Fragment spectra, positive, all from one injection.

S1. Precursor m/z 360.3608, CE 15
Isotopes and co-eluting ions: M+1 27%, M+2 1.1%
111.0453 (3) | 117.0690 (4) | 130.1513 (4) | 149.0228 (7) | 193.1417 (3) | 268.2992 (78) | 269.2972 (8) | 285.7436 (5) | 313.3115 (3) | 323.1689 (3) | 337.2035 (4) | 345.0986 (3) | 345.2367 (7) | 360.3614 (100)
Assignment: Tentatively Cetalkonium, CCCCCCCCCCCCCCCC[N+](C)(C)Cc1ccccc1 or a related isomer (C25H46N, [M]+). RT = 21.3 min.
Chance of each structure for C25H46N [M]+: Cetalkonium, CCCCCCCCCCCCCCCC[N+](C)(C)Cc1ccccc1 (0.58); benzyl-diethyl-tetradecylazanium, CCCCCCCCCCCCCC[N+](CC)(CC)Cc1ccccc1 (0.03); other (0.39)

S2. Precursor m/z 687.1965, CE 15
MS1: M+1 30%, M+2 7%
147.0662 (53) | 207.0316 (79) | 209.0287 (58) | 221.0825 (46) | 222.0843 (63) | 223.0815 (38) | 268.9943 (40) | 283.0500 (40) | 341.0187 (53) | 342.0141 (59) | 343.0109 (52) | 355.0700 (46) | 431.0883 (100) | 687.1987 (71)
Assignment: Reads as siloxane background ion. A better scan would help confirm this. RT = 21.2 min

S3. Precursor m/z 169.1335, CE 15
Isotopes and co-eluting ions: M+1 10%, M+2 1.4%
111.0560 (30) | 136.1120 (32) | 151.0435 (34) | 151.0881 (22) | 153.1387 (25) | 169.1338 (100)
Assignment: Ion formula probably C9H17N2O+. A better scan would help confirm this. RT = 21.4 min

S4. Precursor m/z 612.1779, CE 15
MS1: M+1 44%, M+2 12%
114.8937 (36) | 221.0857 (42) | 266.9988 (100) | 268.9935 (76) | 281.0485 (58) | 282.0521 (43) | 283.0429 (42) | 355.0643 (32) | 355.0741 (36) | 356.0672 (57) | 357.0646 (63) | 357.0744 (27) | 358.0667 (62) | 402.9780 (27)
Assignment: Reads as siloxane background ion. A better scan would help confirm this. RT = 22.0 min

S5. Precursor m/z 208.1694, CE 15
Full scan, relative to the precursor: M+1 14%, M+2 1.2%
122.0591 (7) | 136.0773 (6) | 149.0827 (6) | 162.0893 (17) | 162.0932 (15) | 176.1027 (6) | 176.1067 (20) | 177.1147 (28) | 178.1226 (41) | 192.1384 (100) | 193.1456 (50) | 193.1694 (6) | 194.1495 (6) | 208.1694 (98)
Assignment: Fragment formulas: 192.1384 C12H18NO+, 178.1226 C11H16NO+. Ion formula probably C13H22NO+. RT = 21.4 min.
Chance of each structure for C13H21NO [M+H]+: CC(C)(C)c1ccc(O)c(C(C)(C)C)n1 (in silico) (0.13); other (0.87)

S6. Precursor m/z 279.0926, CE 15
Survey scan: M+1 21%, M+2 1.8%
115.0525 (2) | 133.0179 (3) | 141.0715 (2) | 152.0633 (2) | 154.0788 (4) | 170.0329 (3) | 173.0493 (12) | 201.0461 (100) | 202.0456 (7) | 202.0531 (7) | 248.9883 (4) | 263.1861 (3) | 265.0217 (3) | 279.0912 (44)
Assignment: Tentatively Triphenylphosphine oxide, O=P(c1ccccc1)(c1ccccc1)c1ccccc1 (C18H15OP, [M+H]+). A better scan would help confirm this. RT = 21.4 min.
Chance of each structure for C18H15OP [M+H]+: Triphenylphosphine oxide, O=P(c1ccccc1)(c1ccccc1)c1ccccc1 (0.69); other (0.31)

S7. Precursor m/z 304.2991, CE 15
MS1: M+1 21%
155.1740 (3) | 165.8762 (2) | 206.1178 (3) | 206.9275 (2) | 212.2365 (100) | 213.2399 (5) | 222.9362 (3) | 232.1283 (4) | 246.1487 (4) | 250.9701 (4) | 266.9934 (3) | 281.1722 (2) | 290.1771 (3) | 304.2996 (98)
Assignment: [M]+ of C21H38N: Benzododecinium, CCCCCCCCCCCC[N+](C)(C)Cc1ccccc1, or an isomer much like it. RT = 21.2 min

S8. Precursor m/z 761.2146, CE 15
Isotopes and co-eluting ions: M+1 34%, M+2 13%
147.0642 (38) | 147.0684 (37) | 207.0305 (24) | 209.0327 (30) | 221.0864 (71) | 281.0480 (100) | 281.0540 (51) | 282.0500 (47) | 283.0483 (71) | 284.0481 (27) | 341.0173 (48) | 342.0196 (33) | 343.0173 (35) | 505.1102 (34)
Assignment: Reads as siloxane background ion. A better scan would help confirm this. RT = 21.9 min

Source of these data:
Instrument: Waters SYNAPT G2-S
